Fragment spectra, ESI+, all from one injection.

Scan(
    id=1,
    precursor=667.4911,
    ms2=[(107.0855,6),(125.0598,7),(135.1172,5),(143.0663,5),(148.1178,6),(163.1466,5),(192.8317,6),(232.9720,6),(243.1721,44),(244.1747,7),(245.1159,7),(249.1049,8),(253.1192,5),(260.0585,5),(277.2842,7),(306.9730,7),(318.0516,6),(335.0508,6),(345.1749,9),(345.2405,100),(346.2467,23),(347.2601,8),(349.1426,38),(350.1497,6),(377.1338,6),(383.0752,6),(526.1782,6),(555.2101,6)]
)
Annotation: Tentative composition C40H68NaO6+. Estimated probability 0.54. RT 7.2 min.
Peak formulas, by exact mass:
  107.0855: C8H11+
  125.0598: C7H9O2+
  135.1172: C10H15+
  243.1721: C15H24NaO+
  253.1192: C15H18NaO2+

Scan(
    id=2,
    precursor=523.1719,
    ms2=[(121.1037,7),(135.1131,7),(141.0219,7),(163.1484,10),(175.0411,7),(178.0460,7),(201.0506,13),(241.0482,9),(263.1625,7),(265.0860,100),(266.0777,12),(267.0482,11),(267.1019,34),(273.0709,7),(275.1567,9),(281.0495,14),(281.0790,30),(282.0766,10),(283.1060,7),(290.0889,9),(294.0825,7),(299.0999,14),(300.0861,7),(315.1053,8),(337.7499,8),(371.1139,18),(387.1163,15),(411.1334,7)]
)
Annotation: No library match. No formula scored well. By mass alone: 163.1484 C12H19+. RT 7.3 min.

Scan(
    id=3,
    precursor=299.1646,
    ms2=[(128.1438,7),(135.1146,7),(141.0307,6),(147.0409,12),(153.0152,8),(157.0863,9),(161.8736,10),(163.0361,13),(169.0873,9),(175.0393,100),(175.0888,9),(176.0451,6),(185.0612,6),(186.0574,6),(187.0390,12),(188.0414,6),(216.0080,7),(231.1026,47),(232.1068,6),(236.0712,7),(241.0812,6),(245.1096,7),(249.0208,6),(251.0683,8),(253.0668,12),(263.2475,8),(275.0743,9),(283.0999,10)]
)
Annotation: Likely formula C19H22O3 ([M+H]+, ion C19H23O3+). Estimated probability 0.78. RT 9.1 min.
Peak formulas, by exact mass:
  157.0863: C8H13O3+
  175.0393: C10H7O3+
  187.0390: C11H7O3+
  231.1026: C14H15O3+ loss of C5H8
Ranked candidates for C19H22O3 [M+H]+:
  8-(3',3'-dimethylallyl)-7-(3',3'-dimethylallyloxy)coumarin, CC(C)=CCOc1ccc2ccc(=O)oc2c1CC=C(C)C, p=0.30
  7-(3-methylbut-2-enoxy)-6-(3-methylbut-2-enyl)chromen-2-one, CC(C)=CCOc1cc2oc(=O)ccc2cc1CC=C(C)C, p=0.08
  3-[(2E)-3,7-dimethylocta-2,6-dienyl]-4-hydroxychromen-2-one, CC(C)=CCCC(C)=CCc1c(O)c2ccccc2oc1=O, p=0.04
  ostruthin, CC(C)=CCCC(C)=CCc1cc2ccc(=O)oc2cc1O, p=0.03
  not listed, p=0.55

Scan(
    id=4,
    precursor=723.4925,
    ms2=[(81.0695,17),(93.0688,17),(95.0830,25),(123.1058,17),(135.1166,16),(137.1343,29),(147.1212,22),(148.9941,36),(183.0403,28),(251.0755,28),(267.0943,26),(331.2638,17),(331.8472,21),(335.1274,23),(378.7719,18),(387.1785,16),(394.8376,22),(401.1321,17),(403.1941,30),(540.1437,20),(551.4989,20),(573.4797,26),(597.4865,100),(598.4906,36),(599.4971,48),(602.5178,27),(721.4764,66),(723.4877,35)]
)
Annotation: Tentative composition C41H72O8P+. This scan alone may not settle the call. RT 9.4 min.

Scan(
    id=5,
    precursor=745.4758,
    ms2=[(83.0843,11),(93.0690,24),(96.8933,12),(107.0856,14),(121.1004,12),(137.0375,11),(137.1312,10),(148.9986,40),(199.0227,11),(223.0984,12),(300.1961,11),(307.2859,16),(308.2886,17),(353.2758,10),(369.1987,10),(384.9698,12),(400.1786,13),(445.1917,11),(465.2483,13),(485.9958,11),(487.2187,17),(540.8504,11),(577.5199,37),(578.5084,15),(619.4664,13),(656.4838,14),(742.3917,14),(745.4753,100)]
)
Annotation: Tentative composition C41H71NaO8P+. Another ion of the same compound would help confirm this. RT 9.7 min.

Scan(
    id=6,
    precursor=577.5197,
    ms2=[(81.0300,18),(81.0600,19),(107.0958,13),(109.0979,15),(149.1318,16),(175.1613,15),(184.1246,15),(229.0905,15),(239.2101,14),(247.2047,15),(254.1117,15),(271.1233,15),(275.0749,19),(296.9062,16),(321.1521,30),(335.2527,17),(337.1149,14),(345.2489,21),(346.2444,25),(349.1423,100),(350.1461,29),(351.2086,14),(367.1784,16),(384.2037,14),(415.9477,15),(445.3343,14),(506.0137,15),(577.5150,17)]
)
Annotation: Tentative composition C37H69O4+. The call may need more than this one scan. Much of the strong signal is not assigned to this ion. RT 9.9 min.

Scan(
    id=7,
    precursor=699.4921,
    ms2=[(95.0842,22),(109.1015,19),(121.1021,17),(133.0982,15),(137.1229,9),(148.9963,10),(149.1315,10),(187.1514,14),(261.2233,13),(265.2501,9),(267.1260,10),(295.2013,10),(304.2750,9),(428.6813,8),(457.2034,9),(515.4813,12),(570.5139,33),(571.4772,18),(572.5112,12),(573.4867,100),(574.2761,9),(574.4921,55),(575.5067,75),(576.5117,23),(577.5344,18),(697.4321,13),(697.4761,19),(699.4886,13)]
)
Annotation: Tentative composition C39H72O8P+. This scan alone may not settle the call. RT 9.9 min.

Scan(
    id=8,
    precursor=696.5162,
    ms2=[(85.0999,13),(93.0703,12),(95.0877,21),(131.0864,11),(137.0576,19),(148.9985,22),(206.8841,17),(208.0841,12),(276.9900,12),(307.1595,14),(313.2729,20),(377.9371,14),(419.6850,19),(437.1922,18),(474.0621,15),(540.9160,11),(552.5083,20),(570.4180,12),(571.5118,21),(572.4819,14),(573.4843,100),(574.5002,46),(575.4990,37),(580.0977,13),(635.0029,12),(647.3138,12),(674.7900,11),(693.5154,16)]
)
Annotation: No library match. No formula scored well. By mass alone: 93.0703 C7H9+. RT 10.0 min.

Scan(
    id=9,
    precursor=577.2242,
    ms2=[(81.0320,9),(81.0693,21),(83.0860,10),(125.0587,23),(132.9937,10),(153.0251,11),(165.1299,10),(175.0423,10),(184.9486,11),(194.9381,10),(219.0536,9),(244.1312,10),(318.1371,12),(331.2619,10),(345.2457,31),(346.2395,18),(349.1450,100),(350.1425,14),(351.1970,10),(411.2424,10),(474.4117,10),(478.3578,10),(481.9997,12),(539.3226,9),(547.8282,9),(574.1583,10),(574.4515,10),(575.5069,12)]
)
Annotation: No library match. No formula scored well. By mass alone: 83.0860 C6H11+, 81.0693 C6H9+. RT 10.0 min.

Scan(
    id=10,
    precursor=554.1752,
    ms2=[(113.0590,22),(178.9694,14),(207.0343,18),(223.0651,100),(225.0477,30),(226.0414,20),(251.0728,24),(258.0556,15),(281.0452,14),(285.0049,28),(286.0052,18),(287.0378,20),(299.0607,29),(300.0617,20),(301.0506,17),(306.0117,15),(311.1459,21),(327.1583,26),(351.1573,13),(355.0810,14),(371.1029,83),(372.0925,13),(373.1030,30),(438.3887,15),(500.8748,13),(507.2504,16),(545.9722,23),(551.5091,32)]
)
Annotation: Reads as siloxane background ion. This scan alone may not settle the call. Estimated probability 0.93. RT 10.1 min.

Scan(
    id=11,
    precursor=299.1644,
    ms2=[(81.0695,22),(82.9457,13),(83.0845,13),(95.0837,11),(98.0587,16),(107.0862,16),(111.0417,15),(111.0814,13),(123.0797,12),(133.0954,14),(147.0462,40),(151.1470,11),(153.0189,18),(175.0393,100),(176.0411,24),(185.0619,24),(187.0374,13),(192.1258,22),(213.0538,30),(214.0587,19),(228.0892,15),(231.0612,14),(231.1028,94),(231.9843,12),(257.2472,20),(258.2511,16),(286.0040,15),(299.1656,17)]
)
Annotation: Ion formula C19H23O3+; adduct and structure open. RT 10.2 min.

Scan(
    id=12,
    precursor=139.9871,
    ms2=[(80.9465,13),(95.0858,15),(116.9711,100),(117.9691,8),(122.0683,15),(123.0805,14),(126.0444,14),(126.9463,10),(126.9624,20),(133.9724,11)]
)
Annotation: Reads as inorganic or metal-containing ion. Estimated probability 0.65. RT 10.2 min.

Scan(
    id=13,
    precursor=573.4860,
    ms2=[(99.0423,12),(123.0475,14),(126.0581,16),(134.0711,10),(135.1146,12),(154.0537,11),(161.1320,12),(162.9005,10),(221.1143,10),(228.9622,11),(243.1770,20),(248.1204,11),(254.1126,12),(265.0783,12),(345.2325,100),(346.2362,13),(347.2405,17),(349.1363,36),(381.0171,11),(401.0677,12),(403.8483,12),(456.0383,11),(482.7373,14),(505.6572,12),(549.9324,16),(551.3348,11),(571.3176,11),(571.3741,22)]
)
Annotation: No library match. No formula scored well. By mass alone: 161.1320 C12H17+, 134.0711 C7H8N3+. RT 11.1 min.

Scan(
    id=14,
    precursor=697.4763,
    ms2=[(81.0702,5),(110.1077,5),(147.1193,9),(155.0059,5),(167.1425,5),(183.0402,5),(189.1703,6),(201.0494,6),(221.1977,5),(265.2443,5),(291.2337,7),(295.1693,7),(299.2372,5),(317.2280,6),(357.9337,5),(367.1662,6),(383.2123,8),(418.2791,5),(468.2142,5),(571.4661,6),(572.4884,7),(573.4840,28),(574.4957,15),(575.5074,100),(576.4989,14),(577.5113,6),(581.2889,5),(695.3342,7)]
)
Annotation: Tentative composition C39H70O8P+. This scan alone may not settle the call. RT 12.1 min.

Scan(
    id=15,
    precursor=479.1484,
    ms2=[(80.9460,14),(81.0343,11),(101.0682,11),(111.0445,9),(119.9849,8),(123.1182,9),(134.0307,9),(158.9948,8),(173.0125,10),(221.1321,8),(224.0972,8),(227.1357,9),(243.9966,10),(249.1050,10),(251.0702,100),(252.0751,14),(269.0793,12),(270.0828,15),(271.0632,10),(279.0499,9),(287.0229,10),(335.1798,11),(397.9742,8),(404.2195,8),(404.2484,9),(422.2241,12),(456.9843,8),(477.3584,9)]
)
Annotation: Tentative composition C28H24NaO6+. This scan alone may not settle the call. Estimated probability 0.83. RT 12.2 min.
Peak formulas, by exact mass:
  81.0343: C5H5O+
  111.0445: C6H7O2+
  221.1321: C17H17+
  251.0702: C16H11O3+

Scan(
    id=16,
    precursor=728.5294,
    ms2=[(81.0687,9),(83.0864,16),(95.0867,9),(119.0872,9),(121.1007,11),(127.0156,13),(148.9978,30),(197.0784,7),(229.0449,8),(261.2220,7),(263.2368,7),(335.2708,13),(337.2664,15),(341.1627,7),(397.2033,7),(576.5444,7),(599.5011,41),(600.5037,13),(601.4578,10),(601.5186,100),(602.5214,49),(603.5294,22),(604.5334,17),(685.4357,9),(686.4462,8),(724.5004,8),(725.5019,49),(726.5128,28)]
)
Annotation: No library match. No formula scored well. By mass alone: 121.1007 C9H13+. RT 12.3 min.

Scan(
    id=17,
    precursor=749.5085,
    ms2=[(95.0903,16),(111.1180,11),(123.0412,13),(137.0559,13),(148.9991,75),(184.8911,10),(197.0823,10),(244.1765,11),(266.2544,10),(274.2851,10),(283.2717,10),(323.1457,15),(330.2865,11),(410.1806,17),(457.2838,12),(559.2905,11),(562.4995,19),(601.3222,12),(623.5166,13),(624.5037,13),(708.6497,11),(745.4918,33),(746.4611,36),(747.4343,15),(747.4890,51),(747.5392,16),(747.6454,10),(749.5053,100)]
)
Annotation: A weak lead: PS 32:2, C38H70NO10P, [M+NH4]+. RT 13.0 min.

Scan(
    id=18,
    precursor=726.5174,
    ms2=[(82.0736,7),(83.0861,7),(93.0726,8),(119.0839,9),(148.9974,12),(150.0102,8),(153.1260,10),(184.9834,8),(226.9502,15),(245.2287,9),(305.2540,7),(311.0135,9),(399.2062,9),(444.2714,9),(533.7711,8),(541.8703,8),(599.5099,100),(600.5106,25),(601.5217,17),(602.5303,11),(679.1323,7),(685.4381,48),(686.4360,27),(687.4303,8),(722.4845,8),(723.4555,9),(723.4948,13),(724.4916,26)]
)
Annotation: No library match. No formula scored well. By mass alone: 83.0861 C6H11+. RT 14.5 min.

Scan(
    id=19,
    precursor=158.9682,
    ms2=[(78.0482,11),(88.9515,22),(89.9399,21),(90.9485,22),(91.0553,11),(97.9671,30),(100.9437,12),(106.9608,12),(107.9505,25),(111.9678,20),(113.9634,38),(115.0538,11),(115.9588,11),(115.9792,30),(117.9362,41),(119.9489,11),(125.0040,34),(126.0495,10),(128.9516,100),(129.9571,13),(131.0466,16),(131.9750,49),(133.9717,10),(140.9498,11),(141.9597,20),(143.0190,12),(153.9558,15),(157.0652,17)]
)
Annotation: Reads as inorganic or metal-containing ion. Estimated probability 0.65. RT 15.0 min.

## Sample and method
Mass spectrometer: maXis 4G
Study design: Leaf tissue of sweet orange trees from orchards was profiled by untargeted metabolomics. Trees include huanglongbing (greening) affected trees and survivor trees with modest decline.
Run type: blank
Method: maXis 4G LC-MS
Study: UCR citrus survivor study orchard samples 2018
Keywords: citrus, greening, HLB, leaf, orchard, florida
